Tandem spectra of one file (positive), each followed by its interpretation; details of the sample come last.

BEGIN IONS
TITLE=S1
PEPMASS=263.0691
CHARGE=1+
70.066 20 C4H8N+
72.081 10 C4H10N+
84.081 15 C5H10N+
100.022 14 C4H6NS+
129.978 64 C3NO5+
132.011 14 C4H6NO2S+
146.027 100 C5H8NO2S+
200.037 9 C8H10NO3S+ (loss of CH5NO2)
245.988 17
261.123 11
END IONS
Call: Likely formula C9H14N2O5S ([M+H]+, ion C9H15N2O5S+). Likely class: Carboxylic acids and derivatives. (p = 0.79). RT 12.2 min. Energy setting: 30.

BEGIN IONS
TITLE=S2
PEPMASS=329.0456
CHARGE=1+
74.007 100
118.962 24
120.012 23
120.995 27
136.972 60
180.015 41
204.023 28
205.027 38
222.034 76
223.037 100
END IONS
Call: No confident formula. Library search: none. RT 11.9 min. Energy setting: 30.

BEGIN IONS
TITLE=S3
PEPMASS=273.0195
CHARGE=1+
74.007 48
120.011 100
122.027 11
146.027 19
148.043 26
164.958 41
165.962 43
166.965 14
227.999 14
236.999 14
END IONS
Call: Losses from the precursor: 2 H2O to 236.999, CH3NO to 227.999. No confident formula. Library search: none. RT 12.2 min. Energy setting: 30.

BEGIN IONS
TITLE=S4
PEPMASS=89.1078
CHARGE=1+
72.081 100 C4H10N+ (loss of NH3)
73.085 5
END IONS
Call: Likely formula C4H12N2 ([M+H]+, ion C4H13N2+). Likely class: Organonitrogen compounds. (p = 0.81). RT 11.8 min. Energy setting: 30.
Candidates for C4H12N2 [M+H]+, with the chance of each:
- Putrescine, NCCCCN, p=16%
- 1,1-Dimethylethylenediamine, CN(C)CCN, p=5%
- N-Ethylethylenediamine, CCNCCN, p=3%
- not listed, p=76%

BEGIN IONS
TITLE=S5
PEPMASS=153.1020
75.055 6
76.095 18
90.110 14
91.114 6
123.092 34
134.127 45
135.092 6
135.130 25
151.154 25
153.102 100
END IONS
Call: Likely formula C8H12N2O ([M+H]+, ion C8H13N2O+). RT 11.7 min. Energy setting: 30.

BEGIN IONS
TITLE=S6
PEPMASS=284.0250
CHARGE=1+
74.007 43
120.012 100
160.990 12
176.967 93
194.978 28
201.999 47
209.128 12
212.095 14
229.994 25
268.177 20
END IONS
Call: Losses from the precursor: 3 H2O to 229.994. Ranked ion formulas (unconfirmed): C8H14NO6S2+, score 0.18. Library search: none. RT 11.9 min. Energy setting: 30.

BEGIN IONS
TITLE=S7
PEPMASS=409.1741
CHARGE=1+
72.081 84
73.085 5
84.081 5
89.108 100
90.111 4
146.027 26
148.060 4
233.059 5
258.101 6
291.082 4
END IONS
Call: Fragments with one fitting formula: 89.108 C4H13N2+, 72.081 C4H10N+. No confident formula. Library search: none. RT 11.8 min. Energy setting: 30.

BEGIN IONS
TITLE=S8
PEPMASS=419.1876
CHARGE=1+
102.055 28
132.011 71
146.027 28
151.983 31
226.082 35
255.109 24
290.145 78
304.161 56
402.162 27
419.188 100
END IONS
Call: Losses from the precursor: NH3 to 402.162, C5H7NO3 to 290.145. Fragments with one fitting formula: 102.055 C4H8NO2+. No confident formula. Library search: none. RT 12.1 min. Energy setting: 30.

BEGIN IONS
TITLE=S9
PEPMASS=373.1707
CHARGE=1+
70.066 15 C4H8N+
84.081 17 C5H10N+
129.102 23 C6H13N2O+
139.086 15 C7H11N2O+
167.081 35 C8H11N2O2+
209.092 100 C10H13N2O3+
226.118 69 C10H16N3O3+
244.129 20 C10H18N3O4+
356.144 17
373.170 43 C15H25N4O7+ (precursor)
END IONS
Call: Likely formula C15H24N4O7 ([M+H]+, ion C15H25N4O7+). (p = 0.83). RT 11.7 min. Energy setting: 30.

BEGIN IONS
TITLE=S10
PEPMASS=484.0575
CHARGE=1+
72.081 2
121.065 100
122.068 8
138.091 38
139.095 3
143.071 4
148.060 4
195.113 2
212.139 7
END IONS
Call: Fragments with one fitting formula: 138.091 C8H12NO+, 121.065 C8H9O+. No confident formula. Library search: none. RT 12.1 min. Energy setting: 30.

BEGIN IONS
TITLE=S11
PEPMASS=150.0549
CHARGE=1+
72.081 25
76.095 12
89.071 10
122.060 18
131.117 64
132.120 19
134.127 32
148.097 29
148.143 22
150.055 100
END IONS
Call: Best ion formula, uncertain: C8H8NO2+. A better scan would help confirm this. Much of the strong signal is not assigned to this ion. RT 12.1 min. Energy setting: 30.

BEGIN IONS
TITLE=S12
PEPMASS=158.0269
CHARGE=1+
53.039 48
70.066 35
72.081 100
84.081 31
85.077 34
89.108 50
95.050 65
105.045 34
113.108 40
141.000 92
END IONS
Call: Composition C6H8NO2S+; not identified further. Much of the strong signal is not assigned to this ion. RT 12.0 min. Energy setting: 30.

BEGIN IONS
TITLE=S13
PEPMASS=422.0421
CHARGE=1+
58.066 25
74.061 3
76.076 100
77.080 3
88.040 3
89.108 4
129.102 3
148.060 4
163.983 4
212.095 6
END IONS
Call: Fragments with one fitting formula: 76.076 C3H10NO+. Ranked ion formulas (unconfirmed): C14H17ClN3O8S+, score 0.09. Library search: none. RT 12.3 min. Energy setting: 30.

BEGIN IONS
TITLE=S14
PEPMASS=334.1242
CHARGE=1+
84.081 27 C5H10N+
88.040 31 C3H6NO2+
102.055 21 C4H8NO2+
130.050 35 C5H8NO3+
148.060 46 C5H10NO4+
152.991 85
187.071 39 C7H11N2O4+
217.082 31 C8H13N2O5+
245.076 22 C9H13N2O6+ (loss of C3H7NO2)
263.087 100 C9H15N2O7+ (loss of C3H5NO)
END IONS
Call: [M+H]+ of C12H19N3O8; a weak lead is Ala-Asp-Glu, CC(N)C(=O)NC(CC(=O)O)C(=O)NC(CCC(=O)O)C(=O)O or something close to it. (p = 0.63). RT 12.0 min. Energy setting: 30.
Candidates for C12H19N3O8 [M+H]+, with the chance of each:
- Ala-Asp-Glu, CC(N)C(=O)NC(CC(=O)O)C(=O)NC(CCC(=O)O)C(=O)O, p=63%
- not listed, p=37%

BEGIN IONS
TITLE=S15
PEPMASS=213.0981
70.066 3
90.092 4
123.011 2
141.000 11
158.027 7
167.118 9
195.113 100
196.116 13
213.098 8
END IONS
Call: Composition C7H18NO4S+; not identified further. The selected precursor is its M+1 isotope peak. The spectrum may be mixed. RT 12.2 min. Energy setting: 30.

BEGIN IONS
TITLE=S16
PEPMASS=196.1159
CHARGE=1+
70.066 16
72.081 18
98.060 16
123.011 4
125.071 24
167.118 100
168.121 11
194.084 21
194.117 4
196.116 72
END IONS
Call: Likely formula C10H14N2O2 ([M+H]+, ion C10H15N2O2+). The selected precursor is its M+1 isotope peak. (p = 0.71). RT 11.9 min. Energy setting: 30.

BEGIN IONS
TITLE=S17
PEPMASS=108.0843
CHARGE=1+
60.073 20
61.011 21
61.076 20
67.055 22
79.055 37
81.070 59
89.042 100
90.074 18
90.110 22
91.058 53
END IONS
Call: Losses from the precursor: NH3 to 91.058, H2O to 90.074. No confident formula. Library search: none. RT 11.6 min. Energy setting: 30.

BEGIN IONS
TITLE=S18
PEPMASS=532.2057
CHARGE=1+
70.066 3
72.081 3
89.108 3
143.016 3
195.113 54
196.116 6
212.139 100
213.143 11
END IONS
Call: Ranked ion formulas (unconfirmed): C30H31FN3O3S+, score 0.42. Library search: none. RT 11.8 min. Energy setting: 30.

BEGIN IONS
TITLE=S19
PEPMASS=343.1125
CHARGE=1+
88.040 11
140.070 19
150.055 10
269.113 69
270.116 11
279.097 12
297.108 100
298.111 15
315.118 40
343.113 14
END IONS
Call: Losses from the precursor: CO to 315.118, CH2O2 to 297.108, CH2O2 + H2O to 279.097, C2H2O3 to 269.113. Ranked ion formulas (unconfirmed): C14H19N2O8+, score 0.89. The first would be C14H18N2O8 as [M+H]+. Under C14H19N2O8+: peaks explained: 315.118 C13H19N2O7+, 297.108 C13H17N2O6+, 279.097 C13H15N2O5+, 269.113 C12H17N2O5+, 150.055 C8H8NO2+, 140.070 C7H10NO2+, 88.040 C3H6NO2+. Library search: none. RT 11.9 min. Energy setting: 30.

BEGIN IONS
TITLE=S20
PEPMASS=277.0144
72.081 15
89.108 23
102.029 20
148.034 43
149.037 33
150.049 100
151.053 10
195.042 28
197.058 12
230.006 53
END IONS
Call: Losses from the precursor: SO3 to 197.058. Fragments with one fitting formula: 72.081 C4H10N+. No confident formula. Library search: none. RT 12.3 min. Energy setting: 30.

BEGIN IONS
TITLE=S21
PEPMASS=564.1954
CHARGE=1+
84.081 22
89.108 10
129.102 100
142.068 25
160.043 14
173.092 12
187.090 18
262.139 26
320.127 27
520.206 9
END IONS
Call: Fragments with one fitting formula: 173.092 C7H13N2O3+, 129.102 C6H13N2O+, 89.108 C4H13N2+, 84.081 C5H10N+. No confident formula. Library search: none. RT 12.2 min. Energy setting: 30.

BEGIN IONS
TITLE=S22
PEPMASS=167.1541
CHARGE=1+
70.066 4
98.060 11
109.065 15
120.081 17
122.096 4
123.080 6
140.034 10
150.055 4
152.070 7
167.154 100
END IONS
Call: Best ion formula, uncertain: C10H19N2+. This spectrum alone may not be enough to confirm it. RT 12.0 min. Energy setting: 30.

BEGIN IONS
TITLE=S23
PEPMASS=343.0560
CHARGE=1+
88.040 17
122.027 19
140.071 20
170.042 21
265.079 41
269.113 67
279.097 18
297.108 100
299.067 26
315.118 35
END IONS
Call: Losses from the precursor: CO2 to 299.067. Fragments with one fitting formula: 140.071 C7H10NO2+, 88.040 C3H6NO2+. No confident formula. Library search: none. RT 11.8 min. Energy setting: 30.

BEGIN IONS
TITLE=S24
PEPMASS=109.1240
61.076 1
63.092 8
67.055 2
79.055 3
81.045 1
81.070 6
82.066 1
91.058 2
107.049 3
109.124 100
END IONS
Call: No confident formula. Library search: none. RT 12.0 min. Energy setting: 30.

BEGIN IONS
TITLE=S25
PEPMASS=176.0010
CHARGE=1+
72.081 23
74.007 19 C2H4NS+
102.001 100 C3H4NOS+ (loss of C2H2O3)
120.011 32 C3H6NO2S+ (loss of C2O2)
129.996 59 C4H4NO2S+ (loss of CH2O2)
148.006 11 C4H6NO3S+ (loss of CO)
158.082 36
159.094 20
160.097 67
176.001 88 C5H6NO4S+ (precursor)
END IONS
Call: Likely formula C5H5NO4S ([M+H]+, ion C5H6NO4S+). (p = 0.83). RT 12.0 min. Energy setting: 30.

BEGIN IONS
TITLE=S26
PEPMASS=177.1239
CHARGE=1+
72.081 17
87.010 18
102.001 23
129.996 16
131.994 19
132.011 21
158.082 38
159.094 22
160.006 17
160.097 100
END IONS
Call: Losses from the precursor: NH3 to 160.097. Fragments with one fitting formula: 160.097 C7H14NO3+, 72.081 C4H10N+. Ranked ion formulas (unconfirmed): C7H17N2O3+, score 0.27. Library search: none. RT 12.0 min. Energy setting: 30.

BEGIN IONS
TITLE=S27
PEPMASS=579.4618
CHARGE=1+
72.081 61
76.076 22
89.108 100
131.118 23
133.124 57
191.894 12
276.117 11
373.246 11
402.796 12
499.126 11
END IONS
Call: Fragments with one fitting formula: 131.118 C6H15N2O+, 89.108 C4H13N2+, 76.076 C3H10NO+, 72.081 C4H10N+. No confident formula. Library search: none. RT 12.4 min. Energy setting: 30.

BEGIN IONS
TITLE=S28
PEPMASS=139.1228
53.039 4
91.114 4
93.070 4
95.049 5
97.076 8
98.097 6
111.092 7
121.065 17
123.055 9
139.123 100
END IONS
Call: Best ion formula, uncertain: C8H15N2+. RT 11.7 min. Energy setting: 30.

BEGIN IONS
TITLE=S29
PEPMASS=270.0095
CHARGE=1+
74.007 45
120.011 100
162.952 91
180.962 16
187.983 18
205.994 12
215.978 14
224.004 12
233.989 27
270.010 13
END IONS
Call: Losses from the precursor: 2 H2O to 233.989, CH2O2 to 224.004, 3 H2O to 215.978, CH2O2 + H2O to 205.994. Ranked ion formulas (unconfirmed): C7H12NO6S2+, score 0.58; C9H9N3O3PS+, score 0.11. The first would be C7H11NO6S2 as [M+H]+. Under C7H12NO6S2+: assigned ions: 233.989 C7H8NO4S2+, 224.004 C6H10NO4S2+, 215.978 C7H6NO3S2+, 205.994 C6H8NO3S2+, 187.983 C6H6NO2S2+, 180.962 C4H5O4S2+, 162.952 C4H3O3S2+, 120.011 C3H6NO2S+, 74.007 C2H4NS+. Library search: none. RT 12.2 min. Energy setting: 30.

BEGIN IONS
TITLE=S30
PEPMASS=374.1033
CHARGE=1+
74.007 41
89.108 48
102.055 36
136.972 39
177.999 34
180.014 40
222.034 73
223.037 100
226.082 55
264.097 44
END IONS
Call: Fragments with one fitting formula: 102.055 C4H8NO2+, 89.108 C4H13N2+. No confident formula. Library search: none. RT 12.1 min. Energy setting: 30.

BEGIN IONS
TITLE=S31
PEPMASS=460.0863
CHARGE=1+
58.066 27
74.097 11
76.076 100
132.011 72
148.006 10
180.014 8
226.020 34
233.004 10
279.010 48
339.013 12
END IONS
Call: Fragments with one fitting formula: 76.076 C3H10NO+, 74.097 C4H12N+. Ranked ion formulas (unconfirmed): C13H22N3O13S+, score 0.15. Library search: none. RT 12.4 min. Energy setting: 30.

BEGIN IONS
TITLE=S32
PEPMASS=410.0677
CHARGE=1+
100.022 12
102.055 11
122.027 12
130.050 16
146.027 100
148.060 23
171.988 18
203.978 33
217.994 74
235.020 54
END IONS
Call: Fragments with one fitting formula: 130.050 C5H8NO3+, 102.055 C4H8NO2+. Ranked ion formulas (unconfirmed): C13H20N3O8S2+, score 0.20. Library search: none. RT 12.2 min. Energy setting: 30.

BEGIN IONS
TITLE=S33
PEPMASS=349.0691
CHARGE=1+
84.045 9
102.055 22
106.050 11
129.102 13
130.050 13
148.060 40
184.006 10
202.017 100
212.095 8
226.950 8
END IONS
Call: Fragments with one fitting formula: 130.050 C5H8NO3+, 129.102 C6H13N2O+, 106.050 C3H8NO3+, 102.055 C4H8NO2+, 84.045 C4H6NO+. Ranked ion formulas (unconfirmed): C12H17N2O8S+, score 0.26; C14H14N4O5P+, score 0.09. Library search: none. RT 12.1 min. Energy setting: 30.

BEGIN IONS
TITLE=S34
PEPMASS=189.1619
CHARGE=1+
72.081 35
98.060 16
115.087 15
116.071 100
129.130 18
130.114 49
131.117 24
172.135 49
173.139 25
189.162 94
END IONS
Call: Best ion formula, uncertain: C8H19N4O+. The selected precursor is its M+2 isotope peak. RT 12.3 min. Energy setting: 30.

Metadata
Sample origin: Mus musculus gut microbiota
Instrument: Thermo Q Exactive Orbitrap
Dose: 4 g/L
Method: HILIC positive mode
Material: culture medium of fecal microbiota
Time: 24 h
Treatment: 13C-inulin
Sample metadata: chromatography: HILIC; SeQuant ZIC-HILIC (150 x 2.1mm, 5um)
Title: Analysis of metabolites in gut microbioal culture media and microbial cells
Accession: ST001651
